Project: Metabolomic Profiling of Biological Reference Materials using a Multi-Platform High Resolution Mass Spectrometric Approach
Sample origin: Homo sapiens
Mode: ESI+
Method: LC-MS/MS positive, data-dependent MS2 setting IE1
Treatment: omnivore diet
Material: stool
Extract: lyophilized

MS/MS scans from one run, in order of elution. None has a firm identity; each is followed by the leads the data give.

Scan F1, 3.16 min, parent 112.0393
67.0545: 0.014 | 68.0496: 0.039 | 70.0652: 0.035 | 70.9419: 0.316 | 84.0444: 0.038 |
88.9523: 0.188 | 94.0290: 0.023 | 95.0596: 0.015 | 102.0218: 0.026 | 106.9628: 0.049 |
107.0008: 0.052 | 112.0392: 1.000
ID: Precursor loses CO to 84.0444, CO2 to 68.0496. Likely formula C5H5NO2 ([M+H]+, ion C5H6NO2+).

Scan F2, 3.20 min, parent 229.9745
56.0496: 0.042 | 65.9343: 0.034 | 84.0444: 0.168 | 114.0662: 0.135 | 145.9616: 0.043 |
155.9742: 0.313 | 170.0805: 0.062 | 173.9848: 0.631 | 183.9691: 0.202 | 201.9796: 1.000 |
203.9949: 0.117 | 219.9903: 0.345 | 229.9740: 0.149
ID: Likely inorganic or metal-containing ion.

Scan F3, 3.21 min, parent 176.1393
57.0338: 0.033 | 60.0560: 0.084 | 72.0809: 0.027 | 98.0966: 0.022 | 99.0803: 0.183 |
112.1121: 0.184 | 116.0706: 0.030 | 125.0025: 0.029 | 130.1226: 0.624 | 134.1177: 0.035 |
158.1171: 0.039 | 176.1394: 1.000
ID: Likely formula C7H17N3O2 ([M+H]+, ion C7H18N3O2+).

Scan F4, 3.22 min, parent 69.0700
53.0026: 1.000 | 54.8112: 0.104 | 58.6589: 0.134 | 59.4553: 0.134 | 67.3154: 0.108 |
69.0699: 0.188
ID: Ion formula probably C5H9+. A better scan would help confirm this.

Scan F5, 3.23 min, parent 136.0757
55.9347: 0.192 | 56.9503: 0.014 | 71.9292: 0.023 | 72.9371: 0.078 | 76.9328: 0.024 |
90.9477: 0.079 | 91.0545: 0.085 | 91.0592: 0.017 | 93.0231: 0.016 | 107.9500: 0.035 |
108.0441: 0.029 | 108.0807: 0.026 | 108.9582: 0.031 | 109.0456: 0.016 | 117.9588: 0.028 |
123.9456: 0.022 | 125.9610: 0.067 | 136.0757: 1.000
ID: Precursor loses CO to 108.0807, C2H4 to 108.0441, CH3NO to 91.0545. Ion formula probably C8H10NO+.

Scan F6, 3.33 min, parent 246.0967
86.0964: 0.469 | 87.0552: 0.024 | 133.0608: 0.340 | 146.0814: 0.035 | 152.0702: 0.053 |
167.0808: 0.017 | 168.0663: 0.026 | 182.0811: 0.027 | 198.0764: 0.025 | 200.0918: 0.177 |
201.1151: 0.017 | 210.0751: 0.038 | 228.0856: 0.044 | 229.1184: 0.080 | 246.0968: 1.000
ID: Precursor loses CH2O2 to 200.0918. Likely formula C10H15NO6 ([M+H]+, ion C10H16NO6+). Class: Carboxylic acids and derivatives.
Possible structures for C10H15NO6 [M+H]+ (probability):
  O=C(O)CCC(C(=O)O)N1CCCC1C(=O)O, p=0.08
  Mycosporine glycine, COC1=C(NCC(=O)O)CC(O)(CO)CC1=O, p=0.04
  other, p=0.88

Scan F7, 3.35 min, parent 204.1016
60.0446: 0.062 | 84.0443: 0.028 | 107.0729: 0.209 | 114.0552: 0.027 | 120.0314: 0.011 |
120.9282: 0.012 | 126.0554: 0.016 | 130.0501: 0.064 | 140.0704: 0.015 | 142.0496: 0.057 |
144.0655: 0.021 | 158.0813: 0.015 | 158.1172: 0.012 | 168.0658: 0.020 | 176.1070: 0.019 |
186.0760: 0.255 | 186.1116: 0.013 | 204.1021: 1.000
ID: Ion formula probably C12H14NO2+. This spectrum alone may not be enough to confirm it.

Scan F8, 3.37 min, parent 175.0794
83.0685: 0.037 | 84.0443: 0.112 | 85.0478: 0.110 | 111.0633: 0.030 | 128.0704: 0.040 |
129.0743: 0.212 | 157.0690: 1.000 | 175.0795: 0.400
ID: Precursor loses H2O to 157.0690, CH2O2 to 129.0743. The ion is C7H12NO4+. What was isolated is the M+1 isotope of that ion.

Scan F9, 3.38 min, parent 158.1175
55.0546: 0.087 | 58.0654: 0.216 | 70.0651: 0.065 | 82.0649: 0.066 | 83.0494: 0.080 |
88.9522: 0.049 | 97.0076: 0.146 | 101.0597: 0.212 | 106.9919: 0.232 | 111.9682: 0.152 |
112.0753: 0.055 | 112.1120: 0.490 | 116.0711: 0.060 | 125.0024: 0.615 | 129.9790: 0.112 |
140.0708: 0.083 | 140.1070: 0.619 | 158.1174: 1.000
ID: Precursor loses H2O to 140.1070, CH2O2 to 112.1120. The ion is C8H16NO2+. A better scan would help confirm this.

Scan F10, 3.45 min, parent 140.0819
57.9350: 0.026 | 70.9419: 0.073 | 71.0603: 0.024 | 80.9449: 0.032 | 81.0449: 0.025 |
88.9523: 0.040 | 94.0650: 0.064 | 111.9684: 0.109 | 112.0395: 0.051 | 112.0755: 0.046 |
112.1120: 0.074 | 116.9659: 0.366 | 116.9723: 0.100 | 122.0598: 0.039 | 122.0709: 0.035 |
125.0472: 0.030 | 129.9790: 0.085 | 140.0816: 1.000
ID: Ion formula probably C6H10N3O+. This ion alone may not settle the call.

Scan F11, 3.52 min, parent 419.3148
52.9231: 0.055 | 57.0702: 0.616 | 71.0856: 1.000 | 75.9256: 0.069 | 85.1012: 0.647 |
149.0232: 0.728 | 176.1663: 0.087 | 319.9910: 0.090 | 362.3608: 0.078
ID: Likely formula C26H42O4 ([M+H]+, ion C26H43O4+). Class: Benzene and substituted derivatives.
Possible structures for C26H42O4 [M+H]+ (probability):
  Diisononyl phthalate, CC(C)CCCCCCOC(=O)c1ccccc1C(=O)OCCCCCCC(C)C, p=0.30
  Bis(3,5,5-trimethylhexyl) phthalate, CC(CCOC(=O)c1ccccc1C(=O)OCCC(C)CC(C)(C)C)CC(C)(C)C, p=0.05
  bis(2,4-dimethylheptyl) benzene-1,2-dicarboxylate, CCCC(C)CC(C)COC(=O)c1ccccc1C(=O)OCC(C)CC(C)CCC, p=0.03
  other, p=0.62

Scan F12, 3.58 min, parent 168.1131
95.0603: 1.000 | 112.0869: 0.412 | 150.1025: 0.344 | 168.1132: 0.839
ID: Precursor loses H2O to 150.1025. [M+H]+ of C8H13N3O; a weak lead is N-[2-(1H-imidazol-5-yl)ethyl]propanamide, CCC(=O)NCCc1cnc[nH]1 or something close to it. This structure is predicted, not taken from a compound database. Class: Azoles.
Possible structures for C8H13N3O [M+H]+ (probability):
  N-[2-(1H-imidazol-5-yl)ethyl]propanamide, CCC(=O)NCCc1cnc[nH]1 (in silico), p=0.70
  other, p=0.30

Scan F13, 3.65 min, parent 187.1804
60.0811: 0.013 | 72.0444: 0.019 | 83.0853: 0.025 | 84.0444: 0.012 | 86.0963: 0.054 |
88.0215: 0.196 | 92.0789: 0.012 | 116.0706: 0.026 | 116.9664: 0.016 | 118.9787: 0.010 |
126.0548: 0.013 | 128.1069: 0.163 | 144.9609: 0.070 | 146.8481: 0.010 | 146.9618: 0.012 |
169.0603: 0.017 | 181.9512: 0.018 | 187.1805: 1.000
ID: Precursor loses C3H9N to 128.1069. The ion is C10H23N2O+.

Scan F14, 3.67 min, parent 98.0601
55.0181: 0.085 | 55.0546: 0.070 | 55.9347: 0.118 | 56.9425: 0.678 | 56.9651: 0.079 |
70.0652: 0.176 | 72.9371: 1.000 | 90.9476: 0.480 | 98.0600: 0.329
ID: Precursor loses CO to 70.0652. The ion is C5H8NO+. Much of the strong signal is not assigned to this ion.

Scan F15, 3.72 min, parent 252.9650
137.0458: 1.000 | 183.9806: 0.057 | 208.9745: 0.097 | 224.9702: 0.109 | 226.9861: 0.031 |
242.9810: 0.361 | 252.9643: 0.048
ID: Precursor loses CO to 224.9702. No confident formula. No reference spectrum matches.

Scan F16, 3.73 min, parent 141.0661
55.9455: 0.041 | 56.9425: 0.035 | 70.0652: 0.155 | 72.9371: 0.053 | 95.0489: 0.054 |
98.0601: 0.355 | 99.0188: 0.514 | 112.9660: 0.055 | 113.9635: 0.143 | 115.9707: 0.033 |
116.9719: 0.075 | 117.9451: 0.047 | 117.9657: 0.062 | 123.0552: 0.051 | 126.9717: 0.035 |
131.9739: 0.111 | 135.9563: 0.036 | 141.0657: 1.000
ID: Precursor loses C3H6 to 99.0188, HNCO to 98.0601. Ion formula probably C6H9N2O2+.

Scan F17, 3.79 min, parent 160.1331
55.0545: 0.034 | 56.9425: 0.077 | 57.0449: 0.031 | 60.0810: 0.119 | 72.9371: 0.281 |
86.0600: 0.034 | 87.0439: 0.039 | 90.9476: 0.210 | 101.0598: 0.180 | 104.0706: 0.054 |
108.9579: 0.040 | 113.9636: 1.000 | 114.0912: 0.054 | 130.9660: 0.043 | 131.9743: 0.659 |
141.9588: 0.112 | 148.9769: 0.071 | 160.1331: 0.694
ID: Precursor loses C3H9N to 101.0598. Ion formula probably C8H18NO2+. Much of the strong signal is not assigned to this ion.

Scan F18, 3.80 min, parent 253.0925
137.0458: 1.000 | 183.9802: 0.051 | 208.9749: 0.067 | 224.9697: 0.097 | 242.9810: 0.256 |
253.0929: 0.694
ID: [M+H]+ of C10H12N4O4; a weak lead is Deoxyinosine, O=c1[nH]cnc2c1ncn2C1CC(O)C(CO)O1 or something close to it.
Possible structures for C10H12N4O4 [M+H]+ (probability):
  O=c1[nH]cnc2c1ncn2C1COC(CO)C1O, p=0.10
  Deoxyinosine, O=c1[nH]cnc2c1ncn2C1CC(O)C(CO)O1, p=0.04
  other, p=0.86

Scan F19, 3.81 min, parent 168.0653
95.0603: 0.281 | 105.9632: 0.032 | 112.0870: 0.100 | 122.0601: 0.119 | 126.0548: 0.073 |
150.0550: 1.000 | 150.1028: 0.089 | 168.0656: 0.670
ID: Precursor loses H2O to 150.0550, CH2O2 to 122.0601. Likely formula C8H9NO3 ([M+H]+, ion C8H10NO3+).
Possible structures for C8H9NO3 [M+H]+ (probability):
  Pyridoxal, Cc1ncc(CO)c(C=O)c1O, p=0.21
  other, p=0.79

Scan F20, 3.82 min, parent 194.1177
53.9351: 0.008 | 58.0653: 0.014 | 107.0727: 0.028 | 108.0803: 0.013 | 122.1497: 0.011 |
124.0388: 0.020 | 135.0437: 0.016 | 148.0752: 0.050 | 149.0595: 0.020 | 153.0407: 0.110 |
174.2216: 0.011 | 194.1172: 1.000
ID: Precursor loses C2H7N to 149.0595, C2H6O to 148.0752, C3H9N to 135.0437. Ion formula probably C11H16NO2+.

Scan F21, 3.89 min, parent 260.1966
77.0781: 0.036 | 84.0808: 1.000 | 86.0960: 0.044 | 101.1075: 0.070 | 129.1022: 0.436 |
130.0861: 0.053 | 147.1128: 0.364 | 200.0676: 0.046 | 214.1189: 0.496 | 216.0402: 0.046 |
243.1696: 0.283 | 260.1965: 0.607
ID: Precursor loses NH3 to 243.1696. [M+H]+ of C12H25N3O3; a weak lead is H-Lys-Leu-OH, CC(C)CC(NC(=O)C(N)CCCCN)C(=O)O or something close to it. Class: Carboxylic acids and derivatives.
Possible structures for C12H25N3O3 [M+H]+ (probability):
  H-Lys-Leu-OH, CC(C)CC(NC(=O)C(N)CCCCN)C(=O)O, p=0.56
  Lysyl-Isoleucine, CCC(C)C(NC(=O)C(N)CCCCN)C(=O)O, p=0.04
  other, p=0.40

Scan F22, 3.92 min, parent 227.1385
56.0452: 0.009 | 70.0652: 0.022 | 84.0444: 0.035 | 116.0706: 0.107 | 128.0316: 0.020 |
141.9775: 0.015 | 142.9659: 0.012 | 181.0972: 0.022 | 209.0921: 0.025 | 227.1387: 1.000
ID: Precursor loses C2H6O to 181.0972. Likely formula C11H18N2O3 ([M+H]+, ion C11H19N2O3+). Class: Carboxylic acids and derivatives.

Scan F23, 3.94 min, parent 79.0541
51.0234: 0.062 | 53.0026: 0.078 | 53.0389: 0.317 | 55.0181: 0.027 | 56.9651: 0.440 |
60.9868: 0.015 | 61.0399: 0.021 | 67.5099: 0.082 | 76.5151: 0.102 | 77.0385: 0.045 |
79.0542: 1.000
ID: Precursor loses C2H4 to 51.0234. The ion is C6H7+.

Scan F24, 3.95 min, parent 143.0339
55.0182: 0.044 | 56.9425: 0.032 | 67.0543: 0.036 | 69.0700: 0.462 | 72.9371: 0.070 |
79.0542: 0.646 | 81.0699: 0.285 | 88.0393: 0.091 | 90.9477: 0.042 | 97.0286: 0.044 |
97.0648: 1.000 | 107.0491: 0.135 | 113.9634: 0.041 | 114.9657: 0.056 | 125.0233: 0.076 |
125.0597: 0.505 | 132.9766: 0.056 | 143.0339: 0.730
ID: Likely formula C6H6O4 ([M+H]+, ion C6H7O4+). Much of the strong signal is not assigned to this ion.

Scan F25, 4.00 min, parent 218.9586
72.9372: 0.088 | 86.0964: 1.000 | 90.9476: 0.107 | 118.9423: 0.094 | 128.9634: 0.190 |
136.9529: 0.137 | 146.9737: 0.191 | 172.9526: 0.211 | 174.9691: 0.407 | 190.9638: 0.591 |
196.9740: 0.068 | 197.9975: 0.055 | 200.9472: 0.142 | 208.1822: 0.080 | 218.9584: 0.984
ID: Likely inorganic or metal-containing ion.
